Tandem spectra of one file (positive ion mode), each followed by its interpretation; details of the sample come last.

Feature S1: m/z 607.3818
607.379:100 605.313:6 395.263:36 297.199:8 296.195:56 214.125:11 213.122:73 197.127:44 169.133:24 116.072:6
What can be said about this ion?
Tentatively CC(C)C(NC(=O)C1CCCN1)C(=O)NC(C(=O)NC(C(=O)N1CCCC1C(=O)N1CCCC1C(=O)O)C(C)C)C(C)C or a related isomer (C30H50N6O7, [M+H]+). Class: Polypeptides. Confidence 0.63. RT = 2.7 min.
Ranked candidates for C30H50N6O7 [M+H]+: CC(C)C(NC(=O)C1CCCN1)C(=O)NC(C(=O)NC(C(=O)N1CCCC1C(=O)N1CCCC1C(=O)O)C(C)C)C(C)C 0.63 | CC(C)C(N)C(=O)N1CCCC1C(=O)NC(C(=O)NC(C(=O)N1CCCC1C(=O)N1CCCC1C(=O)O)C(C)C)C(C)C (in silico) 0.04 | none of these 0.33
Peak assignments: 607.379 = C30H51N6O7+ (precursor) | 296.195 = C15H26N3O3+ | 213.122 = C10H17N2O3+ | 197.127 = C10H17N2O2+ | 169.133 = C9H17N2O+

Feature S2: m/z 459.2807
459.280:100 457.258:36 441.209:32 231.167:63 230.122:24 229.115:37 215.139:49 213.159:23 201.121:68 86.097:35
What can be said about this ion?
Ion C21H39N4O7+, likely [M+H]+ of C21H38N4O7; structure open. This scan alone may not settle the call. Confidence 0.93. RT = 2.7 min.
Peak assignments: 459.280 = C21H39N4O7+ (precursor) | 231.167 = C11H23N2O3+ | 215.139 = C10H19N2O3+ | 213.159 = C11H21N2O2+ | 201.121 = C9H17N2O3+ | 86.097 = C5H12N+

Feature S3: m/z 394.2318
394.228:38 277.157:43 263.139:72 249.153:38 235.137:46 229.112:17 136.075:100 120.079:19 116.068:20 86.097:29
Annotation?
The ion is C20H32N3O5+. This scan alone may not settle the call. Confidence 0.95. RT = 2.7 min.
Ranked candidates for C20H31N3O5 [M+H]+: Tyr-Val-Leu, CC(C)CC(NC(=O)C(NC(=O)C(N)Cc1ccc(O)cc1)C(C)C)C(=O)O 0.17 | Tyr-Leu-Val, CC(C)CC(NC(=O)C(N)Cc1ccc(O)cc1)C(=O)NC(C(=O)O)C(C)C 0.07 | Tyr-Val-Ile, CCC(C)C(NC(=O)C(NC(=O)C(N)Cc1ccc(O)cc1)C(C)C)C(=O)O 0.07 | Val-Tyr-Ile, CCC(C)C(NC(=O)C(Cc1ccc(O)cc1)NC(=O)C(N)C(C)C)C(=O)O 0.04 | none of these 0.65
Peak assignments: 394.228 = C20H32N3O5+ (precursor) | 136.075 = C8H10NO+ | 120.079 = C8H10N+ | 116.068 = C5H10NO2+ | 86.097 = C5H12N+

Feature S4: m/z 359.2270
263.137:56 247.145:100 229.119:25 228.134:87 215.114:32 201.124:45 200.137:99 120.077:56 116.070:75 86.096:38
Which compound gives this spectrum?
Ion C16H31N4O5+, likely [M+H]+ of C16H30N4O5; structure open. This scan alone may not settle the call. Confidence 0.90. RT = 2.7 min.
Peak assignments: 263.137 = C14H19N2O3+ | 247.145 = C14H19N2O2+ | 228.134 = C10H18N3O3+ | 200.137 = C9H18N3O2+ | 120.077 = C3H10N3O2+ | 116.070 = C5H10NO2+ | 86.096 = C5H12N+

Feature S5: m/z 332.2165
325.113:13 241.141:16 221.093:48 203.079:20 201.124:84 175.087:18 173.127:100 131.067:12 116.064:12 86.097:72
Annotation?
Tentative composition C15H30N3O5+. This scan alone may not settle the call. Confidence 0.78. RT = 2.7 min.
Ranked candidates for C15H29N3O5 [M+H]+: Ser-Leu-Leu, CC(C)CC(NC(=O)C(CC(C)C)NC(=O)C(N)CO)C(=O)O 0.10 | Ser-Ile-Leu, CCC(C)C(NC(=O)C(N)CO)C(=O)NC(CC(C)C)C(=O)O 0.04 | Ser-Leu-Ile, CCC(C)C(NC(=O)C(CC(C)C)NC(=O)C(N)CO)C(=O)O 0.04 | Ser-Ile-Ile, CCC(C)C(NC(=O)C(NC(=O)C(N)CO)C(C)CC)C(=O)O 0.03 | none of these 0.79
Peak assignments: 241.141 = C13H21O4+ | 201.124 = C9H17N2O3+ | 175.087 = C10H11N2O+ | 173.127 = C8H17N2O2+ | 86.097 = C5H12N+

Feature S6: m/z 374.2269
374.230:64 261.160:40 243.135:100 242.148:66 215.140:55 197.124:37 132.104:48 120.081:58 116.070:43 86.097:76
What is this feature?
Tentative composition C17H32N3O6+. Confidence 0.58. RT = 2.7 min.
Ranked candidates for C17H31N3O6 [M+H]+: Ile-Glu-Ile, CCC(C)C(N)C(=O)NC(CCC(=O)O)C(=O)NC(C(=O)O)C(C)CC 0.08 | Leu-Glu-Ile, CCC(C)C(NC(=O)C(CCC(=O)O)NC(=O)C(N)CC(C)C)C(=O)O 0.06 | Glu-Ile-Leu, CCC(C)C(NC(=O)C(N)CCC(=O)O)C(=O)NC(CC(C)C)C(=O)O 0.05 | Glu-Leu-Ile, CCC(C)C(NC(=O)C(CC(C)C)NC(=O)C(N)CCC(=O)O)C(=O)O 0.05 | none of these 0.76
Peak assignments: 374.230 = C17H32N3O6+ (precursor) | 261.160 = C15H21N2O2+ | 242.148 = C11H20N3O3+ | 120.081 = C8H10N+ | 116.070 = C5H10NO2+ | 86.097 = C5H12N+

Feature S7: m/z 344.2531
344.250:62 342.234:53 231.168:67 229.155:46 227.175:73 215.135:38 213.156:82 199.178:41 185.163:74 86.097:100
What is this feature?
Tentative composition C17H34N3O4+. This scan alone may not settle the call. Confidence 0.73. RT = 2.7 min.
Peak assignments: 344.250 = C17H34N3O4+ (precursor) | 231.168 = C11H23N2O3+ | 229.155 = C11H21N2O3+ | 227.175 = C12H23N2O2+ | 213.156 = C11H21N2O2+ | 199.178 = C11H23N2O+ | 185.163 = C10H21N2O+ | 86.097 = C5H12N+

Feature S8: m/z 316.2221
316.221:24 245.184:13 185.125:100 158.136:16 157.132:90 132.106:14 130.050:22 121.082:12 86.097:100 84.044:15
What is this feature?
Tentative composition C15H30N3O4+. Confidence 0.59. RT = 2.7 min.
Ranked candidates for C15H29N3O4 [M+H]+: Leu-Ala-Leu, CC(C)CC(N)C(=O)NC(C)C(=O)NC(CC(C)C)C(=O)O 0.07 | Ala-Leu-Leu, CC(C)CC(NC(=O)C(CC(C)C)NC(=O)C(C)N)C(=O)O 0.07 | Ala-Ile-Leu, CCC(C)C(NC(=O)C(C)N)C(=O)NC(CC(C)C)C(=O)O 0.05 | Ala-Ile-Ile, CCC(C)C(NC(=O)C(NC(=O)C(C)N)C(C)CC)C(=O)O 0.05 | Ile-Ala-Ile, CCC(C)C(N)C(=O)NC(C)C(=O)NC(C(=O)O)C(C)CC 0.04 | none of these 0.72
Peak assignments: 316.221 = C15H30N3O4+ (precursor) | 245.184 = C12H25N2O3+ | 185.125 = C9H17N2O2+ | 157.132 = C8H17N2O+ | 130.050 = C5H8NO3+ | 86.097 = C5H12N+ | 84.044 = C4H6NO+

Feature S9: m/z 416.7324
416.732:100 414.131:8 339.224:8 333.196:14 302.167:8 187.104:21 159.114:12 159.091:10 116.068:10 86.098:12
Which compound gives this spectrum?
Small ions: 116.068 C5H10NO2+, 86.098 C5H12N+. No confident formula. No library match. RT = 2.7 min

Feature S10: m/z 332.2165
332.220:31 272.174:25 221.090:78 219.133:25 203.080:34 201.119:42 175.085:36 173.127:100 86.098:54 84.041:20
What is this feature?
Ion C15H30N3O5+, likely [M+H]+ of C15H29N3O5; structure open. This scan alone may not settle the call. Confidence 0.89. RT = 2.7 min.
Ranked candidates for C15H29N3O5 [M+H]+: Ile-Ser-Ile, CCC(C)C(N)C(=O)NC(CO)C(=O)NC(C(=O)O)C(C)CC 0.09 | Leu-Ser-Leu, CC(C)CC(N)C(=O)NC(CO)C(=O)NC(CC(C)C)C(=O)O 0.05 | Ile-Ser-Leu, CCC(C)C(N)C(=O)NC(CO)C(=O)NC(CC(C)C)C(=O)O 0.04 | Leu-Ser-Ile, CCC(C)C(NC(=O)C(CO)NC(=O)C(N)CC(C)C)C(=O)O 0.03 | none of these 0.79
Peak assignments: 332.220 = C15H30N3O5+ (precursor) | 219.133 = C9H19N2O4+ | 175.085 = C10H11N2O+ | 173.127 = C8H17N2O2+ | 86.098 = C5H12N+

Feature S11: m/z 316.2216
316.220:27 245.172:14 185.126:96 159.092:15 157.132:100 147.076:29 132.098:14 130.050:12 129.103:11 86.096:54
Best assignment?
Tentative composition C15H30N3O4+. This scan alone may not settle the call. Confidence 0.69. RT = 2.8 min.
Ranked candidates for C15H29N3O4 [M+H]+: Leu-Ala-Leu, CC(C)CC(N)C(=O)NC(C)C(=O)NC(CC(C)C)C(=O)O 0.11 | Ala-Ile-Ile, CCC(C)C(NC(=O)C(NC(=O)C(C)N)C(C)CC)C(=O)O 0.03 | Ile-Ala-Ile, CCC(C)C(N)C(=O)NC(C)C(=O)NC(C(=O)O)C(C)CC 0.03 | none of these 0.83
Peak assignments: 316.220 = C15H30N3O4+ (precursor) | 245.172 = C13H25O4+ | 185.126 = C9H17N2O2+ | 159.092 = C10H11N2+ | 157.132 = C8H17N2O+ | 147.076 = C5H11N2O3+ | 130.050 = C5H8NO3+ | 129.103 = C6H13N2O+ | 86.096 = C5H12N+

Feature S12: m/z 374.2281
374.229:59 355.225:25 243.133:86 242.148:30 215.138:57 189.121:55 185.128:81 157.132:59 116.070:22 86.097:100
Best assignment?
Tentative composition C17H32N3O6+. Confidence 0.59. RT = 2.8 min.
Peak assignments: 374.229 = C17H32N3O6+ (precursor) | 243.133 = C11H19N2O4+ | 242.148 = C11H20N3O3+ | 215.138 = C10H19N2O3+ | 189.121 = C8H17N2O3+ | 185.128 = C9H17N2O2+ | 157.132 = C8H17N2O+ | 116.070 = C5H10NO2+ | 86.097 = C5H12N+

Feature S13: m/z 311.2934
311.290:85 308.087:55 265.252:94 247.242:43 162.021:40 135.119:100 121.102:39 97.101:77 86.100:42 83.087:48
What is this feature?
Tentative composition C20H39O2+. Some main peaks are unassigned, so the spectrum may be mixed. RT = 2.8 min

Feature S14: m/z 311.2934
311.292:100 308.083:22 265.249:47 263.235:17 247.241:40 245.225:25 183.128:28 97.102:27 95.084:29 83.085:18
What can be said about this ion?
Losses from the precursor: C2H6O to 265.249. Small ions: 97.102 C7H13+, 83.085 C6H11+. No confident formula. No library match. RT = 2.8 min

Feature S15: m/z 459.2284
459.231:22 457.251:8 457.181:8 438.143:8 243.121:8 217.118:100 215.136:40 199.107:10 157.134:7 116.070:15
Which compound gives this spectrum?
Small ions: 157.134 C8H17N2O+, 116.070 C5H10NO2+. No confident formula. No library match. RT = 2.8 min

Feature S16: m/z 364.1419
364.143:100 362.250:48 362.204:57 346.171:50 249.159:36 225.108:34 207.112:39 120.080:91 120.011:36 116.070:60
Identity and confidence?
Ion C15H26NO7S+, likely [M+H]+ of C15H25NO7S; structure open. This scan alone may not settle the call. Confidence 0.84. RT = 2.8 min.
Peak assignments: 364.143 = C15H26NO7S+ (precursor) | 120.080 = C8H10N+ | 120.011 = C3H6NO2S+ | 116.070 = C5H10NO2+

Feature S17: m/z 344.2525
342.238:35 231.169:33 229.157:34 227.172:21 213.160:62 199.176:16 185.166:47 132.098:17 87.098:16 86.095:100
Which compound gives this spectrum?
Ion C17H34N3O4+, likely [M+H]+ of C17H33N3O4; structure open. This scan alone may not settle the call. Confidence 0.74. RT = 2.8 min.
Ranked candidates for C17H33N3O4 [M+H]+: Val-Ile-Ile, CCC(C)C(NC(=O)C(NC(=O)C(N)C(C)C)C(C)CC)C(=O)O 0.25 | Val-Ile-Leu, CCC(C)C(NC(=O)C(N)C(C)C)C(=O)NC(CC(C)C)C(=O)O 0.05 | Ile-Val-Ile, CCC(C)C(N)C(=O)NC(C(=O)NC(C(=O)O)C(C)CC)C(C)C 0.03 | Ile-Val-Leu, CCC(C)C(N)C(=O)NC(C(=O)NC(CC(C)C)C(=O)O)C(C)C 0.03 | Leu-Val-Ile, CCC(C)C(NC(=O)C(NC(=O)C(N)CC(C)C)C(C)C)C(=O)O 0.03 | none of these 0.61
Peak assignments: 231.169 = C11H23N2O3+ | 229.157 = C16H21O+ | 227.172 = C12H23N2O2+ | 213.160 = C11H21N2O2+ | 185.166 = C10H21N2O+ | 86.095 = C5H12N+

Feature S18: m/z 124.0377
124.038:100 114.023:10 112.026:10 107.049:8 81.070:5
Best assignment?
Tentative composition C6H6NO2+. This scan alone may not settle the call. RT = 2.8 min

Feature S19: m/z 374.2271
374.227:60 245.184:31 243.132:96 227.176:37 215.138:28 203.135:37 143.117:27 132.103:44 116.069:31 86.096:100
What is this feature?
The ion is C17H32N3O6+. This scan alone may not settle the call. Confidence 0.91. RT = 2.8 min.
Ranked candidates for C17H31N3O6 [M+H]+: Glu-Ile-Leu, CCC(C)C(NC(=O)C(N)CCC(=O)O)C(=O)NC(CC(C)C)C(=O)O 0.12 | Ile-Glu-Ile, CCC(C)C(N)C(=O)NC(CCC(=O)O)C(=O)NC(C(=O)O)C(C)CC 0.07 | Leu-Glu-Ile, CCC(C)C(NC(=O)C(CCC(=O)O)NC(=O)C(N)CC(C)C)C(=O)O 0.05 | Leu-Glu-Leu, CC(C)CC(N)C(=O)NC(CCC(=O)O)C(=O)NC(CC(C)C)C(=O)O 0.04 | none of these 0.72
Peak assignments: 374.227 = C17H32N3O6+ (precursor) | 245.184 = C12H25N2O3+ | 243.132 = C11H19N2O4+ | 227.176 = C12H23N2O2+ | 215.138 = C10H19N2O3+ | 143.117 = C7H15N2O+ | 132.103 = C6H14NO2+ | 116.069 = C5H10NO2+ | 86.096 = C5H12N+

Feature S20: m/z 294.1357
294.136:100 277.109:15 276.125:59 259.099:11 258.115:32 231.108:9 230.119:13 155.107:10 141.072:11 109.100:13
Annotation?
Tentative composition C12H24NO5S+. Confidence 0.59. RT = 2.8 min.
Peak assignments: 294.136 = C12H24NO5S+ (precursor) | 277.109 = C12H21O5S+ | 276.125 = C12H22NO4S+ | 259.099 = C12H19O4S+ | 258.115 = C12H20NO3S+ | 230.119 = C11H20NO2S+ | 155.107 = C9H15O2+ | 141.072 = C8H13S+ | 109.100 = C8H13+

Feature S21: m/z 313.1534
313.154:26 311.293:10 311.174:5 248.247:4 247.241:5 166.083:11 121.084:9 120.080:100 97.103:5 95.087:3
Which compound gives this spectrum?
Tentatively Phe-Phe, NC(Cc1ccccc1)C(=O)NC(Cc1ccccc1)C(=O)O or a related isomer (C18H20N2O3, [M+H]+). Class: Carboxylic acids and derivatives. Confidence 0.58. RT = 2.8 min.
Ranked candidates for C18H20N2O3 [M+H]+: Phe-Phe, NC(Cc1ccccc1)C(=O)NC(Cc1ccccc1)C(=O)O 0.58 | Cc1ccc(NC(=O)NC(Cc2ccccc2)C(=O)O)cc1C 0.03 | none of these 0.39
Peak assignments: 313.154 = C18H21N2O3+ (precursor) | 120.080 = C8H10N+

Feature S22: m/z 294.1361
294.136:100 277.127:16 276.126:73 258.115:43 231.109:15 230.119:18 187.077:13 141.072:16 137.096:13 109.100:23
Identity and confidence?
Tentative composition C12H24NO5S+. Confidence 0.57. RT = 2.9 min.
Peak assignments: 294.136 = C12H24NO5S+ (precursor) | 276.126 = C12H22NO4S+ | 258.115 = C12H20NO3S+ | 230.119 = C11H20NO2S+ | 187.077 = C9H15O2S+ | 141.072 = C8H13S+ | 137.096 = C9H13O+ | 109.100 = C8H13+

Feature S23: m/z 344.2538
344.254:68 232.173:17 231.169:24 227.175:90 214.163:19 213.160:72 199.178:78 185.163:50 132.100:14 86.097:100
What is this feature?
Tentative composition C17H34N3O4+. Confidence 0.67. RT = 2.9 min.
Ranked candidates for C17H33N3O4 [M+H]+: Ile-Ile-Val, CCC(C)C(N)C(=O)NC(C(=O)NC(C(=O)O)C(C)C)C(C)CC 0.14 | Leu-Ile-Val, CCC(C)C(NC(=O)C(N)CC(C)C)C(=O)NC(C(=O)O)C(C)C 0.09 | Leu-Leu-Val, CC(C)CC(N)C(=O)NC(CC(C)C)C(=O)NC(C(=O)O)C(C)C 0.08 | Ile-Leu-Val, CCC(C)C(N)C(=O)NC(CC(C)C)C(=O)NC(C(=O)O)C(C)C 0.04 | Ile-Val-Ile, CCC(C)C(N)C(=O)NC(C(=O)NC(C(=O)O)C(C)CC)C(C)C 0.04 | none of these 0.61
Peak assignments: 344.254 = C17H34N3O4+ (precursor) | 231.169 = C11H23N2O3+ | 227.175 = C12H23N2O2+ | 213.160 = C11H21N2O2+ | 199.178 = C11H23N2O+ | 185.163 = C10H21N2O+ | 132.100 = C6H14NO2+ | 86.097 = C5H12N+

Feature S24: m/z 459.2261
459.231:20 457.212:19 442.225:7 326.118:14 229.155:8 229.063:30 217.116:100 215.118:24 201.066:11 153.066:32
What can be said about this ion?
Formula candidates: C28H31N2O4+ 0.82; C20H35N4O6S+ 0.11. Top candidate: [M+H]+ of C28H30N2O4. If C28H31N2O4+: fragment formulas: 326.118 C22H16NO2+, 229.155 C11H21N2O3+, 229.063 C17H9O+, 217.116 C9H17N2O4+, 215.118 C13H15N2O+, 153.066 C7H9N2O2+. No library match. RT = 2.9 min

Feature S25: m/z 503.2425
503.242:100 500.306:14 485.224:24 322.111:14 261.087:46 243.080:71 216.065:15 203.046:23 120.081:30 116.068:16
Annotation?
Formula candidates: C27H36KN4O3+ 0.51. Top candidate: [M+K]+ of C27H36N4O3. If C27H36KN4O3+: fragments: 485.224 C27H34KN4O2+, 243.080 C18H11O+, 216.065 C12H10NO3+, 120.081 C8H10N+. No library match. RT = 2.9 min

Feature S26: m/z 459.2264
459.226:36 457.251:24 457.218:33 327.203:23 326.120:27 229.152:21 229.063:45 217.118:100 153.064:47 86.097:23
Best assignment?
Small ions: 86.097 C5H12N+. No confident formula. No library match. RT = 2.9 min

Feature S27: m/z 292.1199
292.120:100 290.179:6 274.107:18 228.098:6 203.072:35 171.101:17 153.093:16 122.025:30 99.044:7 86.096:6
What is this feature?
Tentative composition C12H22NO5S+. Confidence 0.59. RT = 2.9 min.
Peak assignments: 292.120 = C12H22NO5S+ (precursor) | 274.107 = C12H20NO4S+ | 203.072 = C9H15O3S+ | 171.101 = C9H15O3+ | 122.025 = C3H8NO2S+ | 99.044 = C5H7O2+ | 86.096 = C5H12N+

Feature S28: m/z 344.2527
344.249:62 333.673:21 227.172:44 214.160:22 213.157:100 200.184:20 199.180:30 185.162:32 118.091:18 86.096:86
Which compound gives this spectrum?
Ion C17H34N3O4+, likely [M+H]+ of C17H33N3O4; structure open. This scan alone may not settle the call. Confidence 0.74. RT = 2.9 min.
Ranked candidates for C17H33N3O4 [M+H]+: Val-Ile-Ile, CCC(C)C(NC(=O)C(NC(=O)C(N)C(C)C)C(C)CC)C(=O)O 0.25 | Val-Ile-Leu, CCC(C)C(NC(=O)C(N)C(C)C)C(=O)NC(CC(C)C)C(=O)O 0.05 | Ile-Val-Ile, CCC(C)C(N)C(=O)NC(C(=O)NC(C(=O)O)C(C)CC)C(C)C 0.03 | Ile-Val-Leu, CCC(C)C(N)C(=O)NC(C(=O)NC(CC(C)C)C(=O)O)C(C)C 0.03 | Leu-Val-Ile, CCC(C)C(NC(=O)C(NC(=O)C(N)CC(C)C)C(C)C)C(=O)O 0.03 | none of these 0.61
Peak assignments: 344.249 = C17H34N3O4+ (precursor) | 227.172 = C12H23N2O2+ | 213.157 = C11H21N2O2+ | 199.180 = C11H23N2O+ | 185.162 = C10H21N2O+ | 86.096 = C5H12N+

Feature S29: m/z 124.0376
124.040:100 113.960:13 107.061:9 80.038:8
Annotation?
The ion is C6H6NO2+. This scan alone may not settle the call. RT = 2.9 min

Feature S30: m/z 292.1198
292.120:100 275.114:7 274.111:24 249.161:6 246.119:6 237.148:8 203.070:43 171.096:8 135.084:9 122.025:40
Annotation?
The ion is C12H22NO5S+. This scan alone may not settle the call. RT = 2.9 min

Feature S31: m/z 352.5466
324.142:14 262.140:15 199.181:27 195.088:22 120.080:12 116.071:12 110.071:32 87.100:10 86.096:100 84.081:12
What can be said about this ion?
Small ions: 116.071 C5H10NO2+, 86.096 C5H12N+, 84.081 C5H10N+. No confident formula. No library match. RT = 2.9 min

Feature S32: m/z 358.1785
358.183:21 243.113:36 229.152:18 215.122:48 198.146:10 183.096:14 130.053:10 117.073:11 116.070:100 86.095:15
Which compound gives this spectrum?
Ion C16H28N3O4S+, likely [M+H]+ of C16H27N3O4S; structure open. Class: Carboxylic acids and derivatives. This scan alone may not settle the call. Confidence 0.81. RT = 2.9 min.
Peak assignments: 229.152 = C11H21N2O3+ | 215.122 = C10H19N2OS+ | 198.146 = C11H20NO2+ | 116.070 = C5H10NO2+ | 86.095 = C5H12N+

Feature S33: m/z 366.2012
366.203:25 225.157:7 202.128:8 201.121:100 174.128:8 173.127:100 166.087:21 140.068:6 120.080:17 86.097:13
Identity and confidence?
Ion C18H28N3O5+, likely [M+H]+ of C18H27N3O5; structure open. Class: Polypeptides. Confidence 0.98. RT = 3.0 min.
Ranked candidates for C18H27N3O5 [M+H]+: Ser-Leu-Phe, CC(C)CC(NC(=O)C(N)CO)C(=O)NC(Cc1ccccc1)C(=O)O 0.08 | Ser-Ile-Phe, CCC(C)C(NC(=O)C(N)CO)C(=O)NC(Cc1ccccc1)C(=O)O 0.05 | none of these 0.87
Peak assignments: 366.203 = C18H28N3O5+ (precursor) | 225.157 = C12H21N2O2+ | 201.121 = C9H17N2O3+ | 173.127 = C8H17N2O2+ | 166.087 = C9H12NO2+ | 140.068 = C7H10NO2+ | 120.080 = C8H10N+ | 86.097 = C5H12N+

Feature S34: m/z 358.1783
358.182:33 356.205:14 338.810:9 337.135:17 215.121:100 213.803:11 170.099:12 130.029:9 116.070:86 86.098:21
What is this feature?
Ion C16H28N3O4S+, likely [M+H]+ of C16H27N3O4S; structure open. Class: Carboxylic acids and derivatives. This scan alone may not settle the call. Confidence 0.80. RT = 3.0 min.
Peak assignments: 215.121 = C10H19N2OS+ | 170.099 = C9H16NS+ | 116.070 = C5H10NO2+

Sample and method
Source: Mus musculus
Instrument: maXis
Preparation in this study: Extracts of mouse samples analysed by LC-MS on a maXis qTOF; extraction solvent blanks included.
Genotype: wild type
Model: MUP-uPA
Study: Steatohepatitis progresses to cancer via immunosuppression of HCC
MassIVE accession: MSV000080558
